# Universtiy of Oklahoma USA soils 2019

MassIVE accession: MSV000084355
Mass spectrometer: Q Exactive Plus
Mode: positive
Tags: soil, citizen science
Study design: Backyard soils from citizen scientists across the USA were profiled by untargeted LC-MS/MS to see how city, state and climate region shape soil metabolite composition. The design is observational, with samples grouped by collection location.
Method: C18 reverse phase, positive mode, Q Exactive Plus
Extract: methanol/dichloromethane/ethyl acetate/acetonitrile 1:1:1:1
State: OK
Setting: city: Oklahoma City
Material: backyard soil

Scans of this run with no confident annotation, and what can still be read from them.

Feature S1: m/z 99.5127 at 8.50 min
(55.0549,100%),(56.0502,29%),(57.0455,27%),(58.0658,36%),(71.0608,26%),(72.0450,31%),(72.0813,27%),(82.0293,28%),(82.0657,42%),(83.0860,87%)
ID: No confident formula. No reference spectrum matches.

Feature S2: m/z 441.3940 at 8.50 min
(55.0550,31%) C4H7+,(57.0707,46%) C4H9+,(67.0548,16%) C5H7+,(69.0705,54%) C5H9+,(71.0862,23%) C5H11+,(81.0703,23%) C6H9+,(83.0861,31%) C6H11+,(95.0858,23%) C7H11+,(97.1014,23%) C7H13+,(441.3926,100%) C27H53O4+ (precursor)
ID: Tentatively the lipid MG 24:1 (C27H52O4, [M+H]+).

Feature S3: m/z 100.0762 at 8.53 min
(55.0550,19%) C4H7+ (loss of CH3NO),(56.0502,5%) C3H6N+ (loss of C2H4O),(57.0706,3%) C4H9+ (loss of HNCO),(58.0658,5%) C3H8N+ (loss of C2H2O),(72.0450,3%) C3H6NO+ (loss of C2H4),(72.0814,8%) C4H10N+ (loss of CO),(82.0656,9%) C5H8N+ (loss of H2O),(83.0132,11%),(83.0862,20%),(100.0760,100%) C5H10NO+ (precursor)
ID: The ion is C5H10NO+.

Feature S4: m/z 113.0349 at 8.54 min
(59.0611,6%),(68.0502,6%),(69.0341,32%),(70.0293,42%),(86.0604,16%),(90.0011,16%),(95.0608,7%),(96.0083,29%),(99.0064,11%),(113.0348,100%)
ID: [M+H]+ of C4H4N2O2; best candidate, uncertain: Uracil, O=c1cc[nH]c(=O)[nH]1.

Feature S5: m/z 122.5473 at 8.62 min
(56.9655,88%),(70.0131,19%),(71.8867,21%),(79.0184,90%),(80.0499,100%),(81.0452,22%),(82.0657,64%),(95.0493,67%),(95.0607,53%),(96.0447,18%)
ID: No confident formula. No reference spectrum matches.

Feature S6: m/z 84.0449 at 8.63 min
(56.0502,25%) C3H6N+ (loss of CO),(57.0535,3%),(65.0537,2%),(69.0623,1%),(71.9025,3%),(84.0448,100%) C4H6NO+ (precursor)
ID: The ion is C4H6NO+. A better scan would help confirm this.

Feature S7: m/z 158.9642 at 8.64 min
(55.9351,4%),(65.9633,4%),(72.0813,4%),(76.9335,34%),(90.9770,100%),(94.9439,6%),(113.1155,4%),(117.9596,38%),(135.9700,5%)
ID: Likely inorganic or metal-containing ion.

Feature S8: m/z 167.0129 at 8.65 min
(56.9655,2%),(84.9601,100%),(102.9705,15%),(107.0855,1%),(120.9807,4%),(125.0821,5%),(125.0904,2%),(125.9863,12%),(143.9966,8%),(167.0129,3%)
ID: Likely inorganic or metal-containing ion.

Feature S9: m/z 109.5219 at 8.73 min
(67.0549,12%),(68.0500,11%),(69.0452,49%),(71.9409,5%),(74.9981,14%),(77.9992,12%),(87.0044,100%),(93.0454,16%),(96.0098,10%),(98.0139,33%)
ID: No confident formula. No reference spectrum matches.

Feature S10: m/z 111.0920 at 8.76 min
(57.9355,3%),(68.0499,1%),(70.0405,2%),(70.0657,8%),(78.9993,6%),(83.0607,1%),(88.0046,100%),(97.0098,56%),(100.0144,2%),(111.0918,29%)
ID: The ion is C6H11N2+. A better scan would help confirm this. Some main peaks are unassigned, so the spectrum may be mixed.

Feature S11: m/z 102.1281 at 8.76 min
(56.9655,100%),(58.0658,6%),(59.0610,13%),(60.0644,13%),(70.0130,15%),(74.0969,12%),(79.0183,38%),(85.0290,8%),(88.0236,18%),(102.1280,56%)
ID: The ion is C6H16N+. A better scan would help confirm this. Some main peaks are unassigned, so the spectrum may be mixed.

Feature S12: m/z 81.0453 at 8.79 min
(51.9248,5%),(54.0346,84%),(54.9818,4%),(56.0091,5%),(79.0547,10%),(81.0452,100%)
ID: Precursor loses HCN to 54.0346. Fragments with one fitting formula: 54.0346 C3H4N+. Candidate ion formulas, none certain: C4H5N2+, score 0.23. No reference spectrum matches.

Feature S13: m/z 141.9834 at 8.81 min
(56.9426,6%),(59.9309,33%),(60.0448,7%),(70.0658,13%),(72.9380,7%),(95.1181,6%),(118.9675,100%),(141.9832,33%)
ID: Likely inorganic or metal-containing ion.

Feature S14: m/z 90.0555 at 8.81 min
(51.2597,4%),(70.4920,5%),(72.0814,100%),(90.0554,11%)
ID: The ion is C3H8NO2+. A better scan would help confirm this. Some main peaks are unassigned, so the spectrum may be mixed.

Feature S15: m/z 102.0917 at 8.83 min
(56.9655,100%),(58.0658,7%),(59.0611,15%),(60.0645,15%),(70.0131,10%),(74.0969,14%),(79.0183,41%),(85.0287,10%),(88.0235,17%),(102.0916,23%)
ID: The ion is C5H12NO+. Possibly formed in the source. Some main peaks are unassigned, so the spectrum may be mixed.

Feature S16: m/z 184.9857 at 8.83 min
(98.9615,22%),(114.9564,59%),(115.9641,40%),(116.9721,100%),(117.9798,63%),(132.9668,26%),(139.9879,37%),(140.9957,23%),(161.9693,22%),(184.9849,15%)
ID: Likely inorganic or metal-containing ion.

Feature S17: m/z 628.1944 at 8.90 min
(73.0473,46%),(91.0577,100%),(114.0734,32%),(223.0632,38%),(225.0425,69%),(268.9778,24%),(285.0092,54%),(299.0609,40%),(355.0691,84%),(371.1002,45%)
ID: Likely siloxane background ion.

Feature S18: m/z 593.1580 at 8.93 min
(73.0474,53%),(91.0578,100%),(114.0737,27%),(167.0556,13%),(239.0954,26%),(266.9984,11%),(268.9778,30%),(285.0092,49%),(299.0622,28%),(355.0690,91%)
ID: Likely siloxane background ion.

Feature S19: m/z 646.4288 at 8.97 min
(57.0705,6%) C4H9+,(121.1013,13%) C9H13+,(176.1436,8%) C12H18N+,(207.1381,16%) C13H19O2+,(234.1485,25%) C14H20NO2+,(262.1434,8%),(280.1536,9%),(362.1560,9%),(474.2837,7%) C25H41NNaO6+,(646.4266,100%) C35H61NNaO8+ (precursor)
ID: Tentative composition C35H61NNaO8+. A better scan would help confirm this.

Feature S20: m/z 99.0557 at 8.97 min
(56.0501,21%) C3H6N+ (loss of HNCO),(57.0229,3%),(57.0455,18%) C2H5N2+ (loss of C2H2O),(58.0294,6%) C2H4NO+ (loss of C2H3N),(58.0658,5%),(72.0449,5%) C3H6NO+ (loss of HCN),(81.0453,8%) C4H5N2+ (loss of H2O),(82.0656,23%),(99.0556,100%) C4H7N2O+ (precursor)
ID: Likely formula C4H6N2O ([M+H]+, ion C4H7N2O+).

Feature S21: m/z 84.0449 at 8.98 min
(56.0502,36%) C3H6N+ (loss of CO),(57.0535,31%),(84.0448,100%) C4H6NO+ (precursor)
ID: Likely formula C4H5NO ([M+H]+, ion C4H6NO+). A better scan would help confirm this.

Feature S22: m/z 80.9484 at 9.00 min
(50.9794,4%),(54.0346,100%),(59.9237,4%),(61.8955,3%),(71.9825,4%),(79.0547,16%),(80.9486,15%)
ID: No confident formula. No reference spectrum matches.

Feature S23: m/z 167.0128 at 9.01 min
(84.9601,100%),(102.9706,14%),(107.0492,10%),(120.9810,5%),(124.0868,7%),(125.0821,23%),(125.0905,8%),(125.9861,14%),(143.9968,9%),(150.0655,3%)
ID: Likely inorganic or metal-containing ion.

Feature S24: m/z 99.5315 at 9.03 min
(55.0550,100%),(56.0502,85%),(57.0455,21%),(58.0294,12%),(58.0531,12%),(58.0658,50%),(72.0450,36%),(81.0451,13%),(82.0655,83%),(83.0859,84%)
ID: No confident formula. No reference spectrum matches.

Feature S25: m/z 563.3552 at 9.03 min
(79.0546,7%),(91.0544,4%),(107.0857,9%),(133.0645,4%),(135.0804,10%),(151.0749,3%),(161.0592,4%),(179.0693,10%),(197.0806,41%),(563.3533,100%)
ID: Fragments with one fitting formula: 107.0857 C8H11+, 91.0544 C7H7+, 79.0546 C6H7+. Candidate ion formulas, none certain: C30H52NaO8+, score 0.15; C32H51O8+, score 0.08. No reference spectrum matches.

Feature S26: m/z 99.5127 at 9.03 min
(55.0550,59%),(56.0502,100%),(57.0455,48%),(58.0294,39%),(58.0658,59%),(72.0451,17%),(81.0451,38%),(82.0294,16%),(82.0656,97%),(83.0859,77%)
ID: No confident formula. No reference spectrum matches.

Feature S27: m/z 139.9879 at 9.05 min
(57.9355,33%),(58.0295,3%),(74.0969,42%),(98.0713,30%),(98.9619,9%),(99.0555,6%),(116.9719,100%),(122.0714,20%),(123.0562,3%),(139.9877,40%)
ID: No confident formula. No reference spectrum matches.

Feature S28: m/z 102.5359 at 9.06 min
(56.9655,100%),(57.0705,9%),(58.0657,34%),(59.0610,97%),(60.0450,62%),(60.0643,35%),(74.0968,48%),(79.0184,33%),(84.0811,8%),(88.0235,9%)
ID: No confident formula. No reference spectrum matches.

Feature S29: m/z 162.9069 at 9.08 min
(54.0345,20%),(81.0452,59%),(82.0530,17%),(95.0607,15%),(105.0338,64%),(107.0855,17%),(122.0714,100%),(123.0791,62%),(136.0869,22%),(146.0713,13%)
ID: No confident formula. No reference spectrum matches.

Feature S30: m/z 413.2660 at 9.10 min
(81.0704,2%) C6H9+,(140.0549,1%),(189.0154,2%) C8H6NaO4+,(301.1402,16%) C16H22NaO4+,(330.8149,1%),(340.6857,1%),(368.2654,2%),(383.1430,2%),(398.1665,1%),(413.2657,100%) C24H38NaO4+ (precursor)
ID: Tentatively Diisooctyl phthalate, CC(C)CCCCCOC(=O)c1ccccc1C(=O)OCCCCCC(C)C or a related isomer (C24H38O4, [M+Na]+). Class: Benzene and substituted derivatives.
Structure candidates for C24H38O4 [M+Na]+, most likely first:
  0.30 Dioctyl Phthalate, CCCCCCCCOC(=O)c1ccccc1C(=O)OCCCCCCCC
  0.24 Diisooctyl phthalate, CC(C)CCCCCOC(=O)c1ccccc1C(=O)OCCCCCC(C)C
  0.04 CCCCCCC(C)OC(=O)c1ccccc1C(=O)OC(C)CCCCCC
  0.42 none of these

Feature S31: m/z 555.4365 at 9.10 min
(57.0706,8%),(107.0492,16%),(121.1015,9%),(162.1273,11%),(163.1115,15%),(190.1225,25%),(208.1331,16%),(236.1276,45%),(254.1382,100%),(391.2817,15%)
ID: Fragments with one fitting formula: 162.1273 C11H16N+, 121.1015 C9H13+, 57.0706 C4H9+. Candidate ion formulas, none certain: C31H59N2O6+, score 0.48. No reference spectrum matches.

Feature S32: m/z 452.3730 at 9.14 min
(57.0706,30%) C4H9+,(71.0861,44%) C5H11+,(109.1014,25%) C8H13+,(136.1120,97%) C9H14N+,(150.0913,23%) C9H12NO+,(164.1072,23%) C10H14NO+,(168.1020,27%) C9H14NO2+,(182.1176,41%) C10H16NO2+,(210.1122,89%) C11H16NO3+,(228.1227,100%) C11H18NO4+
ID: Tentative composition C27H50NO4+. Class: Fatty Acyls.

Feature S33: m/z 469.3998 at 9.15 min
(55.0549,31%) C4H7+,(57.0706,75%) C4H9+,(69.0704,38%) C5H9+,(71.0861,65%) C5H11+,(95.0858,38%) C7H11+,(109.1012,27%) C8H13+,(136.1120,100%) C9H14N+,(182.1175,36%) C10H16NO2+,(210.1122,99%) C11H16NO3+,(228.1226,95%) C11H18NO4+
ID: Tentative composition C27H53N2O4+.

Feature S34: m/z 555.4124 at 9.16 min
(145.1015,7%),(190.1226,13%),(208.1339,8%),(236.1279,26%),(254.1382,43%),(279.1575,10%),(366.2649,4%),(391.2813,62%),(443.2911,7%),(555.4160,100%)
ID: Fragments with one fitting formula: 145.1015 C11H13+. Candidate ion formulas, none certain: C27H60N2O7P+, score 0.11. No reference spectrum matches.
